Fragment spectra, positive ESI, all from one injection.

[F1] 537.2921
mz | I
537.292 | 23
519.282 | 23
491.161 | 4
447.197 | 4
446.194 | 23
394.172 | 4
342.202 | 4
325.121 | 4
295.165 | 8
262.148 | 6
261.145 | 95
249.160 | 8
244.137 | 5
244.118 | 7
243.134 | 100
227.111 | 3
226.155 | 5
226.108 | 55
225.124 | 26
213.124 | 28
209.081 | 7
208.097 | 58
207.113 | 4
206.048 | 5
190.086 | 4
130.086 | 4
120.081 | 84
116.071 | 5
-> Tentative composition C26H41N4O8+. Estimated probability 0.57. RT 2.5 min.
Fragment ions: 116.071: C5H10NO2+; 120.081: C8H10N+; 130.086: C6H12NO2+; 208.097: C11H14NO3+; 209.081: C11H13O4+; 213.124: C10H17N2O3+; 225.124: C11H17N2O3+; 226.108: C11H16NO4+; 226.155: C11H20N3O2+; 243.134: C11H19N2O4+; 244.118: C11H18NO5+; 249.160: C14H21N2O2+; 261.145: C11H21N2O5+; 295.165: C15H23N2O4+; 446.194: C24H30O8+•; 519.282: C26H39N4O7+ (H2O lost); 537.292: precursor

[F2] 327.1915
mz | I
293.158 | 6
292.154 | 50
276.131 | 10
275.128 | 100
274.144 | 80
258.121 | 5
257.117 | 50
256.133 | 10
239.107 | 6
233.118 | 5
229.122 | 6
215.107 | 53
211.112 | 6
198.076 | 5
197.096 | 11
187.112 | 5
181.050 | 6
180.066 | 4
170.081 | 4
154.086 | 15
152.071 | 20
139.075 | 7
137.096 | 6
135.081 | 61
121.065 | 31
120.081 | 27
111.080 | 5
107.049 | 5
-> Likely formula C16H23NO5 ([M+NH4]+, ion C16H27N2O5+). Estimated probability 0.99. RT 2.5 min.
Fragment ions: 107.049: C7H7O+; 111.080: C7H11O+; 120.081: C8H10N+; 121.065: C8H9O+; 135.081: C9H11O+ (C7H16N2O4 lost); 137.096: C9H13O+ (C7H14N2O4 lost); 139.075: C8H11O2+ (C8H16N2O3 lost); 152.071: C8H10NO2+ (C8H17NO3 lost); 154.086: C8H12NO2+ (C8H15NO3 lost); 170.081: C8H12NO3+ (C8H15NO2 lost); 180.066: C9H10NO3+ (C7H17NO2 lost); 181.050: C9H9O4+ (C7H18N2O lost); 187.112: C13H15O+ (C3H12N2O4 lost); 197.096: C14H13O+ (C2H14N2O4 lost); 198.076: C9H12NO4+ (C7H15NO lost); 211.112: C15H15O+ (CH12N2O4 lost); 215.107: C14H15O2+ (C2H12N2O3 lost); 229.122: C15H17O2+ (CH10N2O3 lost); 233.118: C14H17O3+ (C2H10N2O2 lost); 256.133: C16H18NO2+ (H9NO3 lost); 274.144: C16H20NO3+ (2 H2O + NH3 lost); 292.154: C16H22NO4+ (H2O + NH3 lost)

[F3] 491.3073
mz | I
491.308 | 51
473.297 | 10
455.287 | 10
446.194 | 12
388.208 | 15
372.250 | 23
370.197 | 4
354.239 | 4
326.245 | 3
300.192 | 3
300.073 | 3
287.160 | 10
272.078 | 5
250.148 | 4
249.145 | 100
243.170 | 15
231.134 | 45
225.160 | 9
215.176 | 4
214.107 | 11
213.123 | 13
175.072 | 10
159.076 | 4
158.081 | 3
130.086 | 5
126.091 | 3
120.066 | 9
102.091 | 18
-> Tentative composition C22H43N4O8+. Likely class: Carboxylic acids and derivatives. Estimated probability 0.82. RT 2.4 min.
Fragment ions: 102.091: C5H12NO+; 120.066: C4H10NO3+; 130.086: C6H12NO2+; 175.072: C6H11N2O4+; 213.123: C10H17N2O3+; 214.107: C10H16NO4+; 215.176: C11H23N2O2+; 225.160: C12H21N2O2+; 231.134: C10H19N2O4+; 243.170: C12H23N2O3+; 249.145: C10H21N2O5+; 287.160: C13H23N2O5+; 354.239: C18H32N3O4+ (C4H11NO4 lost); 372.250: C18H34N3O5+ (C4H9NO3 lost); 388.208: C17H30N3O7+ (C5H13NO lost); 455.287: C22H39N4O6+ (2 H2O lost); 473.297: C22H41N4O7+ (H2O lost); 491.308: precursor

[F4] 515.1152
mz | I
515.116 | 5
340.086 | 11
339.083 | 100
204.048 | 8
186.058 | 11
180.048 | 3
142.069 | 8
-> Candidate ion formulas, none certain: C21H27N2O9S2+ (score 0.34, explains 100%). Mass differences fit C6H8O6 to 339.083. RT 2.7 min.

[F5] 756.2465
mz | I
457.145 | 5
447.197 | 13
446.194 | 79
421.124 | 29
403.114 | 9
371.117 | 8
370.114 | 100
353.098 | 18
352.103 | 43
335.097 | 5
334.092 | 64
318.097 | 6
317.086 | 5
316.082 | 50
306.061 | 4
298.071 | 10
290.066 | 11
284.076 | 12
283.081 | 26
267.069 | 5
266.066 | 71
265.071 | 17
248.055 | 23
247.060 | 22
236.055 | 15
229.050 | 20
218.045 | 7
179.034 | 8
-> Candidate ion formulas, none certain: C30H47NO19P+ (score 0.31, explains 100%). RT 2.6 min.

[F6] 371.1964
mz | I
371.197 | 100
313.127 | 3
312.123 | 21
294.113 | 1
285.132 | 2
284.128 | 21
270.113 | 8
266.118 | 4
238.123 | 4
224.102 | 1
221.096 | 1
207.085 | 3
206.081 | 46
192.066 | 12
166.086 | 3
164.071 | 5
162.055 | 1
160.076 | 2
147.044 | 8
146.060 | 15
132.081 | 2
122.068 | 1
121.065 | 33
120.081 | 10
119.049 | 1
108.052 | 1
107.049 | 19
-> Likely formula C21H27N2O4 ([M]+, ion C21H27N2O4+). Likely class: Carboxylic acids and derivatives. Estimated probability 0.86. RT 2.5 min.
Possible structures for C21H27N2O4 [M]+ (probability): C[N+](C)(C)C(Cc1ccc(O)cc1)C(=O)NC(Cc1ccccc1)C(=O)O (in silico), p=22%; something else, p=78%
Fragment ions: 107.049: C7H7O+; 120.081: C8H10N+; 121.065: C8H9O+; 132.081: C9H10N+; 146.060: C9H8NO+; 147.044: C9H7O2+; 164.071: C9H10NO2+; 166.086: C9H12NO2+; 192.066: C10H10NO3+ (C11H17NO lost); 206.081: C11H12NO3+ (C10H15NO lost); 238.123: C16H16NO+ (C5H11NO3 lost); 266.118: C17H16NO2+ (C4H11NO2 lost); 270.113: C16H16NO3+ (C5H11NO lost); 284.128: C17H18NO3+ (C4H9NO lost); 312.123: C18H18NO4+ (C3H9N lost); 371.197: precursor

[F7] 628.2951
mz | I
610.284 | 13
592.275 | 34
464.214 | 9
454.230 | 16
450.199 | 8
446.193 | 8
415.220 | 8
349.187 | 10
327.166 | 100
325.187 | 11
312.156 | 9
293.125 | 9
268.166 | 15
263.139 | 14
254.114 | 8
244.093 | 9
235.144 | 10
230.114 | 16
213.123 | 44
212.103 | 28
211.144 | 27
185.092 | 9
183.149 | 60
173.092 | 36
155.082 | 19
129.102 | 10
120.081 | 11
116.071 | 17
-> Mass differences fit H2O to 610.284, 2 H2O to 592.275. By mass alone: 173.092 C7H13N2O3+, 155.082 C7H11N2O2+, 120.081 C8H10N+, 116.071 C5H10NO2+. RT 2.6 min.

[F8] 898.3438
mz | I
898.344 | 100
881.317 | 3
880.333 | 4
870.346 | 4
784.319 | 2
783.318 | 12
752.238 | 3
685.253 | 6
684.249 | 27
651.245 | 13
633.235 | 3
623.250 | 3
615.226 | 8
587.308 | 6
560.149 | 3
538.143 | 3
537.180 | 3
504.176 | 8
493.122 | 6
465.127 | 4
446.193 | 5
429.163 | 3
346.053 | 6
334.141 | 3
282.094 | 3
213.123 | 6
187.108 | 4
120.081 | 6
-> Mass differences fit NH3 to 881.317, H2O to 880.333. By mass alone: 120.081 C8H10N+. RT 2.6 min.

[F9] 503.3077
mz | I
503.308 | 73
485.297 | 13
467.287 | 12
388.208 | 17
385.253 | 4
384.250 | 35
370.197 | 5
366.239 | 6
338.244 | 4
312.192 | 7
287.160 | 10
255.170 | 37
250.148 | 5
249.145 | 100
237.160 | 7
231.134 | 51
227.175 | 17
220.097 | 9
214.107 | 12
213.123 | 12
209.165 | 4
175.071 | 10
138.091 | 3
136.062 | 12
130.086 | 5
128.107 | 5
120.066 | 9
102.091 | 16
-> Tentative composition C23H43N4O8+. Estimated probability 0.84. RT 2.6 min.
Fragment ions: 102.091: C5H12NO+; 120.066: C4H10NO3+; 128.107: C7H14NO+; 130.086: C6H12NO2+; 175.071: C6H11N2O4+; 213.123: C10H17N2O3+; 214.107: C10H16NO4+; 220.097: C12H14NO3+; 227.175: C12H23N2O2+; 231.134: C10H19N2O4+; 237.160: C13H21N2O2+; 249.145: C10H21N2O5+; 255.170: C13H23N2O3+; 287.160: C13H23N2O5+; 312.192: C15H26N3O4+ (C8H17NO4 lost); 366.239: C19H32N3O4+ (C4H11NO4 lost); 370.197: C17H28N3O6+ (C6H15NO2 lost); 384.250: C19H34N3O5+ (C4H9NO3 lost); 388.208: C17H30N3O7+ (C6H13NO lost); 467.287: C23H39N4O6+ (2 H2O lost); 485.297: C23H41N4O7+ (H2O lost); 503.308: precursor

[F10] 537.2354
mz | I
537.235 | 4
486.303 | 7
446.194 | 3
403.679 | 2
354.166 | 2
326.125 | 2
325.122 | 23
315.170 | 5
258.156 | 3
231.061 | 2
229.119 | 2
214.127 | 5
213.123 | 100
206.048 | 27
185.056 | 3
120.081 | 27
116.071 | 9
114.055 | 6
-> By mass alone: 120.081 C8H10N+, 116.071 C5H10NO2+, 114.055 C5H8NO2+. RT 2.4 min.

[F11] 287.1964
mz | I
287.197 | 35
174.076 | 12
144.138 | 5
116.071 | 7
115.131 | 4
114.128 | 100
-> Candidate ion formulas, none certain: C14H27N2O4+ (score 0.83, explains 86%). Top candidate: [M+H]+ of C14H26N2O4. If C14H27N2O4+: peaks explained: 174.076 C7H12NO4+, 144.138 C8H18NO+, 116.071 C5H10NO2+, 114.128 C7H16N+. RT 2.7 min.

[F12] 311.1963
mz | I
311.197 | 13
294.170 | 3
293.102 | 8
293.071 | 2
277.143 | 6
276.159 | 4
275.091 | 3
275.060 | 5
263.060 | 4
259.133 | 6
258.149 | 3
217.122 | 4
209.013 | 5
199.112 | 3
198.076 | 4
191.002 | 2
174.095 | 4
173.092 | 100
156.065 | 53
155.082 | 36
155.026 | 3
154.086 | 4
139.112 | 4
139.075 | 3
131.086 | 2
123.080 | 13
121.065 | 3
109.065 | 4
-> Likely formula C16H26N2O4 ([M+H]+, ion C16H27N2O4+). Estimated probability 0.72. RT 2.6 min.
Fragment ions: 123.080: C8H11O+ (C8H16N2O3 lost); 154.086: C8H12NO2+ (C8H15NO2 lost); 155.082: C7H11N2O2+ (C9H16O2 lost); 156.065: C7H10NO3+ (C9H17NO lost); 173.092: C7H13N2O3+ (C9H14O lost); 198.076: C9H12NO4+ (C7H15N lost); 217.122: C14H17O2+ (C2H10N2O2 lost); 311.197: precursor

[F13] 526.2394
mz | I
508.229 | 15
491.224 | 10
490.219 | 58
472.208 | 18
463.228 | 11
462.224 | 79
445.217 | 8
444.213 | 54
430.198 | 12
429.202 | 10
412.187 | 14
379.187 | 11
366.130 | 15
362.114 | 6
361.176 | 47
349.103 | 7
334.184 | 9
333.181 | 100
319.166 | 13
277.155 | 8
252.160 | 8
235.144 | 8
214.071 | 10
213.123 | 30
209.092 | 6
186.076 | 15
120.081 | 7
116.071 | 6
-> Tentative composition C24H36N3O10+. Estimated probability 0.53. RT 2.5 min.
Fragment ions: 116.071: C5H10NO2+; 120.081: C8H10N+; 186.076: C8H12NO4+; 209.092: C10H13N2O3+; 213.123: C10H17N2O3+; 214.071: C9H12NO5+; 235.144: C13H19N2O2+; 252.160: C14H22NO3+; 277.155: C15H21N2O3+; 319.166: C17H23N2O4+; 333.181: C18H25N2O4+ (C6H11NO6 lost); 349.103: C16H17N2O7+ (C8H19NO3 lost); 361.176: C19H25N2O5+ (C5H11NO5 lost); 366.130: C16H20N3O7+ (C8H16O3 lost); 379.187: C19H27N2O6+ (C5H9NO4 lost); 412.187: C22H26N3O5+ (C2H10O5 lost); 429.202: C23H29N2O6+ (CH7NO4 lost); 430.198: C22H28N3O6+ (C2H8O4 lost); 444.213: C23H30N3O6+ (CH6O4 lost); 462.224: C23H32N3O7+ (CH2O2 + H2O lost); 472.208: C24H30N3O7+ (3 H2O lost); 490.219: C24H32N3O8+ (2 H2O lost); 508.229: C24H34N3O9+ (H2O lost)

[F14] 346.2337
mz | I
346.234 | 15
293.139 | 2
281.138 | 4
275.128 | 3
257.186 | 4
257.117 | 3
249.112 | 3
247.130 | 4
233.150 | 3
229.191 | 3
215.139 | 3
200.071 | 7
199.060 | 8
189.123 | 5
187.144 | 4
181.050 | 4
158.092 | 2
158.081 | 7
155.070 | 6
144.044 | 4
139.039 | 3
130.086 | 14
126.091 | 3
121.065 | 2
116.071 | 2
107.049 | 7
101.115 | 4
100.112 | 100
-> Tentative composition C16H32N3O5+. Estimated probability 0.54. RT 2.6 min.
Fragment ions: 100.112: C6H14N+; 107.049: C7H7O+; 130.086: C6H12NO2+; 144.044: C9H6NO+; 155.070: C8H11O3+ (C8H21N3O2 lost); 158.081: C7H12NO3+ (C9H20N2O2 lost); 181.050: C9H9O4+ (C7H23N3O lost); 189.123: C8H17N2O3+ (C8H15NO2 lost); 346.234: precursor

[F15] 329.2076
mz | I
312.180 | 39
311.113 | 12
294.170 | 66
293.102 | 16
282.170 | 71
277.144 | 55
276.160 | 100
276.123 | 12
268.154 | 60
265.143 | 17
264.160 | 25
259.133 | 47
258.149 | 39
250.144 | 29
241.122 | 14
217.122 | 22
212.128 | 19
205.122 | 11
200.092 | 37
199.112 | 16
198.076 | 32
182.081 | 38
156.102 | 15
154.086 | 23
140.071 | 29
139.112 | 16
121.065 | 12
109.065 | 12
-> Likely formula C16H25NO5 ([M+NH4]+, ion C16H29N2O5+). Estimated probability 0.89. RT 2.6 min.
Fragment ions: 109.065: C7H9O+; 121.065: C8H9O+; 139.112: C9H15O+ (C7H14N2O4 lost); 140.071: C7H10NO2+ (C9H19NO3 lost); 154.086: C8H12NO2+ (C8H17NO3 lost); 156.102: C8H14NO2+ (C8H15NO3 lost); 182.081: C9H12NO3+ (C7H17NO2 lost); 198.076: C9H12NO4+ (C7H17NO lost); 199.112: C14H15O+ (C2H14N2O4 lost); 200.092: C9H14NO4+ (C7H15NO lost); 205.122: C13H17O2+ (C3H12N2O3 lost); 212.128: C11H18NO3+ (C5H11NO2 lost); 217.122: C14H17O2+ (C2H12N2O3 lost); 250.144: C14H20NO3+ (C2H9NO2 lost); 258.149: C16H20NO2+ (H9NO3 lost); 264.160: C15H22NO3+ (CH7NO2 lost); 265.143: C15H21O4+ (CH8N2O lost); 268.154: C14H22NO4+ (C2H7NO lost); 276.160: C16H22NO3+ (2 H2O + NH3 lost); 282.170: C15H24NO4+ (CH5NO lost); 294.170: C16H24NO4+ (H2O + NH3 lost); 312.180: C16H26NO5+ (NH3 lost)

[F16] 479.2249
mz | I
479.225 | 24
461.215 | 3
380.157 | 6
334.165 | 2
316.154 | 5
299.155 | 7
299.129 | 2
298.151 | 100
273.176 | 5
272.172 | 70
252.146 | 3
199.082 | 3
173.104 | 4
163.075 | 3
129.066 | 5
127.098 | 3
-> Candidate ion formulas, none certain: C21H31N6O7+ (score 0.24, explains 93%). By mass alone: 129.066 C5H9N2O2+. RT 2.7 min.

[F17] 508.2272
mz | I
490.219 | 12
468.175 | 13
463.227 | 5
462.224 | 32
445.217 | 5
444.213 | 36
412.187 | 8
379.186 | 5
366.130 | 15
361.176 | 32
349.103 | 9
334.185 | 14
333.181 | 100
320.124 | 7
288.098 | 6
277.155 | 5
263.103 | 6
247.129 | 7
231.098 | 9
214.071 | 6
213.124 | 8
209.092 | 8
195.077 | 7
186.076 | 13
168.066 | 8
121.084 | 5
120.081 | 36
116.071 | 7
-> Likely formula C24H33N3O9 ([M+H]+, ion C24H34N3O9+). Estimated probability 0.87. RT 2.6 min.
Fragment ions: 116.071: C5H10NO2+; 120.081: C8H10N+; 168.066: C8H10NO3+; 186.076: C8H12NO4+; 195.077: C9H11N2O3+; 209.092: C10H13N2O3+; 213.124: C10H17N2O3+; 214.071: C9H12NO5+; 231.098: C9H15N2O5+; 247.129: C10H19N2O5+; 263.103: C13H15N2O4+; 277.155: C15H21N2O3+; 288.098: C14H14N3O4+; 320.124: C15H18N3O5+ (C9H16O4 lost); 333.181: C18H25N2O4+ (C6H9NO5 lost); 349.103: C16H17N2O7+ (C8H17NO2 lost); 361.176: C19H25N2O5+ (C5H9NO4 lost); 366.130: C16H20N3O7+ (C8H14O2 lost); 379.186: C19H27N2O6+ (C5H7NO3 lost); 412.187: C22H26N3O5+ (C2H8O4 lost); 444.213: C23H30N3O6+ (CH2O2 + H2O lost); 462.224: C23H32N3O7+ (CH2O2 lost); 490.219: C24H32N3O8+ (H2O lost)

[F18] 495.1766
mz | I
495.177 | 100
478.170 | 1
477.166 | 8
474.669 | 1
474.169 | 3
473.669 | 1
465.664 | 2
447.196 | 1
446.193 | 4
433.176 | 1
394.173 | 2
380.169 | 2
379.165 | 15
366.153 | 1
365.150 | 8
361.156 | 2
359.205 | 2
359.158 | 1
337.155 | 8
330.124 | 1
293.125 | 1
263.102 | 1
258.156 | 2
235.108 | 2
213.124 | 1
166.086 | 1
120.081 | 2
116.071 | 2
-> Tentative composition C26H27N2O8+. Estimated probability 0.80. RT 2.5 min.
Fragment ions: 116.071: C5H10NO2+; 120.081: C8H10N+; 166.086: C9H12NO2+; 213.124: C10H17N2O3+; 235.108: C12H15N2O3+; 263.102: C13H15N2O4+; 337.155: C20H21N2O3+ (C6H6O5 lost); 361.156: C22H21N2O3+ (C4H6O5 lost); 365.150: C21H21N2O4+ (C5H6O4 lost); 379.165: C22H23N2O4+ (C4H4O4 lost); 433.176: C25H25N2O5+ (CH2O3 lost); 477.166: C26H25N2O7+ (H2O lost); 495.177: precursor

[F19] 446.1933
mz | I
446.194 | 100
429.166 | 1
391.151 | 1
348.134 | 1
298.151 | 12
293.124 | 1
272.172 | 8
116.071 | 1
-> Tentative composition C22H28N3O7+. May be an in-source fragment. Estimated probability 0.67. RT 2.7 min.
Fragment ions: 116.071: C5H10NO2+; 298.151: C14H22N2O5+•; 348.134: C20H18N3O3+ (C2H10O4 lost); 391.151: C19H23N2O7+ (C3H5N lost); 429.166: C22H25N2O7+ (NH3 lost); 446.194: precursor

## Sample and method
Species: Streptomyces sp.
Mass spectrometer: Q Exactive
Study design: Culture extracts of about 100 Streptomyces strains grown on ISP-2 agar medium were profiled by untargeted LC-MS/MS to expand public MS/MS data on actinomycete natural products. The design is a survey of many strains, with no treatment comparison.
Time: 14 days
Medium: ISP-2 agar
Extract: methanol
Material: culture extract
Method: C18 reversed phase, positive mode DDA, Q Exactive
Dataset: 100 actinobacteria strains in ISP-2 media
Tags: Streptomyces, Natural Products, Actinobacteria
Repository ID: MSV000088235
